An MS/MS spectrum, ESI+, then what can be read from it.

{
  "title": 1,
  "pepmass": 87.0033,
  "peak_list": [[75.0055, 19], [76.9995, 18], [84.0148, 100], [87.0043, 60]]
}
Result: Likely inorganic or metal-containing ion. A better scan would help confirm this. (p = 0.72). It comes off at 894 s.

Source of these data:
Species: Mus musculus
Acquired on: maXis
Study design: Mouse liver samples from models of steatohepatitis progressing to hepatocellular carcinoma (MUP-uPA diet model and STAM model) with different immune-deficient genotypes. Metabolomics compares genotypes against wild type.
Preparation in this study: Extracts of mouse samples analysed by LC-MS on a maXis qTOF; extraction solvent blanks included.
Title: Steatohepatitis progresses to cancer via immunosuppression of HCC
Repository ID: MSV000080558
